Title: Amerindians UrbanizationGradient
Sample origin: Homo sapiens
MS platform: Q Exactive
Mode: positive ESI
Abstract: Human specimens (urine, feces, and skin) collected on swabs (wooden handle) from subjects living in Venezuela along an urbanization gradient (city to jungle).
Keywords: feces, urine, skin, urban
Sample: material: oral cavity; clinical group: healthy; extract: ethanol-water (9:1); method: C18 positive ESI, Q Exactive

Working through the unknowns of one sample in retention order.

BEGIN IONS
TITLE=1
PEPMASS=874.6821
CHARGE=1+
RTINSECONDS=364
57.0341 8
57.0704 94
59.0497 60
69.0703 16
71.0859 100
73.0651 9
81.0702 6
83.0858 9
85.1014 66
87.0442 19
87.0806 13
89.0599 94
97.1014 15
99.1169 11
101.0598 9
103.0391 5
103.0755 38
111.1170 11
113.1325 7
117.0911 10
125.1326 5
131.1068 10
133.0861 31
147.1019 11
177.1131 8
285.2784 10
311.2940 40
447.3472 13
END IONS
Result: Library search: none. No formula scored well. Small ions: 113.1325 C8H17+, 111.1170 C8H15+, 99.1169 C7H15+, 97.1014 C7H13+, 89.0599 C4H9O2+, 87.0442 C4H7O2+, 85.1014 C6H13+, 83.0858 C6H11+, 81.0702 C6H9+, 73.0651 C4H9O+, 71.0859 C5H11+, 69.0703 C5H9+, 59.0497 C3H7O+, 57.0704 C4H9+, 57.0341 C3H5O+. Possible markers: 89.0599 (polyethylene glycol unit).

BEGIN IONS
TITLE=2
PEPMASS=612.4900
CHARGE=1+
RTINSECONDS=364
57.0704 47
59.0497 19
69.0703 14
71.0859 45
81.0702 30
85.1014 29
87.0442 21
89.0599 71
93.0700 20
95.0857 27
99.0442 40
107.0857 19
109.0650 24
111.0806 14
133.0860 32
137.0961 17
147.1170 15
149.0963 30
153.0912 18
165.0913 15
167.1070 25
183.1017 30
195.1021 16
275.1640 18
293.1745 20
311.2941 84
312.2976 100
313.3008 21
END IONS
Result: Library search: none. No formula scored well. Small ions: 147.1170 C11H15+, 107.0857 C8H11+, 95.0857 C7H11+, 93.0700 C7H9+, 89.0599 C4H9O2+, 87.0442 C4H7O2+, 85.1014 C6H13+, 81.0702 C6H9+, 71.0859 C5H11+, 69.0703 C5H9+, 59.0497 C3H7O+, 57.0704 C4H9+. Possible markers: 89.0599 (polyethylene glycol unit).

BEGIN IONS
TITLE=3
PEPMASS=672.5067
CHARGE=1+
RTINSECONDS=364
55.0548 10 C4H7+
57.0704 27 C4H9+
59.0497 14 C3H7O+
67.0547 31 C5H7+
69.0703 8 C5H9+
71.0859 27 C5H11+
81.0701 16 C6H9+
83.0858 18 C6H11+
85.1014 19 C6H13+
87.0443 34 C4H7O2+
89.0599 39
95.0857 20 C7H11+
97.1014 39 C7H13+
107.0856 11 C8H11+
109.1014 55 C8H13+
125.0963 48 C8H13O+
133.0861 22
153.0912 8 C9H13O2+
171.1019 9 C9H15O3+
173.1176 13 C9H17O3+
189.1123 42 C9H17O4+
227.1282 100 C12H19O4+
381.2277 26
399.2384 52 C21H35O7+
447.3477 7
467.3735 26 C28H51O5+
483.3683 22 C28H51O6+
637.4679 13 C37H65O8+
END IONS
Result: Tentative composition C37H70NO9+.

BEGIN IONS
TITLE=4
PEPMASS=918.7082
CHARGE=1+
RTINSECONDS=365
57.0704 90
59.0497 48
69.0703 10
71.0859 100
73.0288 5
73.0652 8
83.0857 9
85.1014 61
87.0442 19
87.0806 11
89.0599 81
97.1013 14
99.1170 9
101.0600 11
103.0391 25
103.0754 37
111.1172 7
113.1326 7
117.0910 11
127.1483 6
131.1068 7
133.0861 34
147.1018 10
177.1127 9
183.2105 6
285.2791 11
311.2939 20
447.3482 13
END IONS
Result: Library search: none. No formula scored well. Small ions: 127.1483 C9H19+, 113.1326 C8H17+, 111.1172 C8H15+, 103.0391 C4H7O3+, 99.1170 C7H15+, 97.1013 C7H13+, 89.0599 C4H9O2+, 87.0442 C4H7O2+, 85.1014 C6H13+, 83.0857 C6H11+, 73.0652 C4H9O+, 73.0288 C3H5O2+, 71.0859 C5H11+, 69.0703 C5H9+, 59.0497 C3H7O+, 57.0704 C4H9+. Possible markers: 89.0599 (polyethylene glycol unit).

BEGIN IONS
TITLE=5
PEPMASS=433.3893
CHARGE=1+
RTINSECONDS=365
57.0341 5 C3H5O+
57.0704 95 C4H9+
58.0737 2
59.0497 62 C3H7O+
69.0704 4 C5H9+
71.0859 100 C5H11+
72.0892 2
83.0858 3
85.1014 69 C6H13+
86.1047 2
89.0599 6
95.0853 1
97.1013 5 C7H13+
99.0804 2
99.1169 8 C7H15+
101.0962 2
103.0388 1
103.0755 3
111.1171 3
113.1325 3
117.0911 15 C6H13O2+
125.1324 2
127.1483 3
133.0862 2
183.2111 2
241.2527 3
299.2944 2
311.2935 7
END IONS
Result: C25H53O5+; most likely C25H52O5 as [M+H]+. No structure assigned. Likely class: Organooxygen compounds.
Ranked candidates for C25H52O5 [M+H]+: CCCCCCCCCCCCCOCC(C)OCC(C)OCC(C)OCC(C)O (in silico) 0.16; something else 0.84

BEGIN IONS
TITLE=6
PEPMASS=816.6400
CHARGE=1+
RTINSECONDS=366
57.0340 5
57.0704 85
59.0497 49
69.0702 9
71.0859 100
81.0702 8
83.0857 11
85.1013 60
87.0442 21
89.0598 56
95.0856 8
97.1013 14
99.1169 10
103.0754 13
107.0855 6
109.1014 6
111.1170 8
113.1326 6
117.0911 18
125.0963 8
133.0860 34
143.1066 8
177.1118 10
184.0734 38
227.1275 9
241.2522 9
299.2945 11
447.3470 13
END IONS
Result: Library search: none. No formula scored well. Small ions: 113.1326 C8H17+, 111.1170 C8H15+, 109.1014 C8H13+, 107.0855 C8H11+, 99.1169 C7H15+, 97.1013 C7H13+, 95.0856 C7H11+, 89.0598 C4H9O2+, 87.0442 C4H7O2+, 85.1013 C6H13+, 83.0857 C6H11+, 81.0702 C6H9+, 71.0859 C5H11+, 69.0702 C5H9+, 59.0497 C3H7O+, 57.0704 C4H9+, 57.0340 C3H5O+. Possible markers: 89.0598 (polyethylene glycol unit).

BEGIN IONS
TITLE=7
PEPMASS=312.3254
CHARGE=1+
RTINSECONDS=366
57.0704 1 C4H9+
71.0859 1 C5H11+
74.0968 13 C4H12N+
85.1014 1 C6H13+
312.3257 100 precursor
END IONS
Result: Tentatively N,N-diethylhexadecanamide, CCCCCCCCCCCCCCCC(=O)N(CC)CC or a related isomer (C20H41NO, [M+H]+). Likely class: Fatty Acyls.
Ranked candidates for C20H41NO [M+H]+: N,N-diethylhexadecanamide, CCCCCCCCCCCCCCCC(=O)N(CC)CC 0.70; something else 0.30

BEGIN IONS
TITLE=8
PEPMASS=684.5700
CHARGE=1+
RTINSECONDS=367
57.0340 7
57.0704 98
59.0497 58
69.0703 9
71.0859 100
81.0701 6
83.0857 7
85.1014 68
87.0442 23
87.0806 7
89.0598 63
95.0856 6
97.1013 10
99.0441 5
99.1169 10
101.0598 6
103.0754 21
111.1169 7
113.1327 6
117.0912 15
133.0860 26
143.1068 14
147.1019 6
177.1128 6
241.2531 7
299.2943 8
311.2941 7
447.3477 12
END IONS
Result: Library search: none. No formula scored well. Small ions: 113.1327 C8H17+, 111.1169 C8H15+, 99.1169 C7H15+, 97.1013 C7H13+, 95.0856 C7H11+, 89.0598 C4H9O2+, 87.0442 C4H7O2+, 85.1014 C6H13+, 83.0857 C6H11+, 81.0701 C6H9+, 71.0859 C5H11+, 69.0703 C5H9+, 59.0497 C3H7O+, 57.0704 C4H9+, 57.0340 C3H5O+. Possible markers: 89.0598 (polyethylene glycol unit).
